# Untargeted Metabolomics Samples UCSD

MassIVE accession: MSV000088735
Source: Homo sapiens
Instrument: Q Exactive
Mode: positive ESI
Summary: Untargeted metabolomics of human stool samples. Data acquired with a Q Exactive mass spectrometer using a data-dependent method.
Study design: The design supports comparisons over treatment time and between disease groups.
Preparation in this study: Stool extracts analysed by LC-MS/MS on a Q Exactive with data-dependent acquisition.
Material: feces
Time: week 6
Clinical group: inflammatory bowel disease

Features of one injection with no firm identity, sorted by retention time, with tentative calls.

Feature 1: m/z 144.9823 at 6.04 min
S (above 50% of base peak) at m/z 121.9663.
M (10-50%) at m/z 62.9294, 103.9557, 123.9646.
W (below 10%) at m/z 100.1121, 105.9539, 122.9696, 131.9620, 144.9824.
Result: Reads as inorganic or metal-containing ion.

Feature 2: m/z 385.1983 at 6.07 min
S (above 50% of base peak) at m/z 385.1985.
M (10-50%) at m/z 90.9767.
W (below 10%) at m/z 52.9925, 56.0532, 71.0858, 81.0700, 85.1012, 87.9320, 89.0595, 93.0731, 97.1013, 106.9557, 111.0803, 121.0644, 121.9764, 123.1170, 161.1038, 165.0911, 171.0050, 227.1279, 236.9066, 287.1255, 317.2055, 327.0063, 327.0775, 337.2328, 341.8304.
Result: Tentative composition C21H30NaO5+.

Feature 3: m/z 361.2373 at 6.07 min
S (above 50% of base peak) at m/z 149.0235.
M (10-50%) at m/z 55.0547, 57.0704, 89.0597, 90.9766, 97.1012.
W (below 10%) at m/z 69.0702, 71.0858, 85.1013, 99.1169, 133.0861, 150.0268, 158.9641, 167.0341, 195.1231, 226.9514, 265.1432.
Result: C22H33O4+; most likely C22H32O4 as [M+H]+. No structure assigned. Likely class: Benzene and substituted derivatives.
Annotated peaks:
55.0547: C4H7+
57.0704: C4H9+
71.0858: C5H11+
97.1012: C7H13+
149.0235: C8H5O3+

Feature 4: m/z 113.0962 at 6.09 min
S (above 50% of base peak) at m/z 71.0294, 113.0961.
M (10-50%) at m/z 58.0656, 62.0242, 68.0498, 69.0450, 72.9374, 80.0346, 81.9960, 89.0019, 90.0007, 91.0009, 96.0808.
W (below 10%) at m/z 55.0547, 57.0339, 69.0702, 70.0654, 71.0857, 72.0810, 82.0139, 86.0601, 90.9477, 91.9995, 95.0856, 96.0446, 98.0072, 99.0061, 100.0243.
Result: Tentative composition C7H13O+. This spectrum alone may not be enough to confirm it. Much of the strong signal is not assigned to this ion.

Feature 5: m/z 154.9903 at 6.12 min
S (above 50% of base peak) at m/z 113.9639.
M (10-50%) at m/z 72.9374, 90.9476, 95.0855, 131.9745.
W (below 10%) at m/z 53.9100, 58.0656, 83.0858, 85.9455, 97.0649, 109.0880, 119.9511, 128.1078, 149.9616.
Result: Reads as inorganic or metal-containing ion.

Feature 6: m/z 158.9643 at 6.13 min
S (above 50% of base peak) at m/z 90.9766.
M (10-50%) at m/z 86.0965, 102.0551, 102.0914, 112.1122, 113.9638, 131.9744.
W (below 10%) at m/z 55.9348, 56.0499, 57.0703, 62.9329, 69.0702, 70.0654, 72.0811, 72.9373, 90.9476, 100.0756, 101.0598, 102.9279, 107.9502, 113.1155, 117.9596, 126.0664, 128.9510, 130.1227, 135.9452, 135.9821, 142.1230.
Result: Reads as inorganic or metal-containing ion.

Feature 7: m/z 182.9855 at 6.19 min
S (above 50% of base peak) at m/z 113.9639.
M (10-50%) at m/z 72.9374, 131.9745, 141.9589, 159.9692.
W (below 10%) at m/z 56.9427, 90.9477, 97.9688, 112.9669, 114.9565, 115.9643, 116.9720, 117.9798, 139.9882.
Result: Reads as inorganic or metal-containing ion.

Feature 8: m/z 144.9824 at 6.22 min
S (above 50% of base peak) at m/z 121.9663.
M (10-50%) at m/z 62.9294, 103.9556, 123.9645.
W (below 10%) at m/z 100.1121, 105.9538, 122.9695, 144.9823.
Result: Reads as inorganic or metal-containing ion.
